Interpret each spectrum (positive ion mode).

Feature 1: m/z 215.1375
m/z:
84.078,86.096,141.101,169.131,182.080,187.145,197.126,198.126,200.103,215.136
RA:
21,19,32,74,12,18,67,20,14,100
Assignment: Neutral losses: H2O to 197.126, CH2O2 to 169.131, C5H7NO3 to 86.096. Low-mass fragments fit 86.096 C5H12N+. Possible markers: 86.096 (leucine or isoleucine immonium). RT 43 s.

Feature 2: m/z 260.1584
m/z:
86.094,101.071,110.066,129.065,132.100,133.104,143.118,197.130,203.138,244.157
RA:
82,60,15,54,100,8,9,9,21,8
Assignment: The ion is C11H22N3O4+. A better scan would help confirm this. Much of the strong signal is not assigned to this ion. RT 43 s.

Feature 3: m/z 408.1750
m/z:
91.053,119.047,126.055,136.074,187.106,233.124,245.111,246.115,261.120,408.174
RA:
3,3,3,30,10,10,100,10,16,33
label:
-,-,-,-,C8H15N2O3+,-,C10H17N2O5+,-,-,precursor
Assignment: Likely Tyr-Pro-Glu, NC(Cc1ccc(O)cc1)C(=O)N1CCCC1C(=O)NC(CCC(=O)O)C(=O)O or a close isomer (C19H25N3O7, [M+H]+). RT 44 s.
Possible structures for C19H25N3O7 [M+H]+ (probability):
  Tyr-Pro-Glu, NC(Cc1ccc(O)cc1)C(=O)N1CCCC1C(=O)NC(CCC(=O)O)C(=O)O (0.74)
  other (0.26)

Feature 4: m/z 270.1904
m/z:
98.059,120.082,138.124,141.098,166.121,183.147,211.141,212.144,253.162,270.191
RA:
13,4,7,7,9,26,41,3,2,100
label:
-,-,-,-,C8H14N4+•,-,C9H17N5O+•,-,-,precursor
Assignment: [M+H]+ of C12H23N5O2; a weak lead is cyclo(L-Leu-Arg), CC(C)CC1NC(=O)C(CCCNC(=N)N)NC1=O or something close to it. Likely class: Carboxylic acids and derivatives. RT 45 s.
Possible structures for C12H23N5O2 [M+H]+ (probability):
  cyclo(L-Leu-Arg), CC(C)CC1NC(=O)C(CCCNC(=N)N)NC1=O (0.44)
  CCC(C)C1NC(=O)C(CCCNC(=N)N)NC1=O (in silico) (0.07)
  other (0.49)

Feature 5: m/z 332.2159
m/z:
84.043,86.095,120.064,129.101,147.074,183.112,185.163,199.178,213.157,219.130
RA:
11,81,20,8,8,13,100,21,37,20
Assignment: The ion is C15H30N3O5+. A better scan would help confirm this. RT 45 s.

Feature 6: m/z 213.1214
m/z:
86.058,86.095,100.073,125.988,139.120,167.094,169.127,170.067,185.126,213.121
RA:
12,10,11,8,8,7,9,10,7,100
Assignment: Best ion formula, uncertain: C10H17N2O3+. A better scan would help confirm this. RT 47 s.

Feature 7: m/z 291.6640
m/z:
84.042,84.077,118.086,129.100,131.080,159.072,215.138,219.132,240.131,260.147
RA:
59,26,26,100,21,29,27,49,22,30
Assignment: Unknown. RT 47 s.

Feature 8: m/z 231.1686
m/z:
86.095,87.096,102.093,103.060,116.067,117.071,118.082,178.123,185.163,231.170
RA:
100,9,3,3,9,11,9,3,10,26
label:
C5H12N+,-,-,-,-,C9H9+,-,-,C10H21N2O+,precursor
Assignment: Ion C11H23N2O3+, likely [M+H]+ of C11H22N2O3; structure open. A better scan would help confirm this. RT 47 s.
Possible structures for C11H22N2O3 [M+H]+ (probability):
  CCCCNCC(=O)NC(C(=O)O)C(C)C (0.29)
  H-Ile-Val-OH, CCC(C)C(N)C(=O)NC(C(=O)O)C(C)C (0.03)
  Valylleucine, CC(C)CC(NC(=O)C(N)C(C)C)C(=O)O (0.03)
  other (0.65)

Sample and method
Source given for the study: Homo sapiens
Instrument: maXis
Preparation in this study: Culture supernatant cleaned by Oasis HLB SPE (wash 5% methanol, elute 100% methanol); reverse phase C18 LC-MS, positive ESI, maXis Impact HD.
Run details: medium: brain heart infusion broth; extract: SPE, 100% methanol elution; setting: anaerobic; method: C18 reverse phase, positive ESI, maXis Impact HD; strain: Bifidobacterium breve EX336960VC19; material: culture supernatant
Data set: HMP cultures full set
Repository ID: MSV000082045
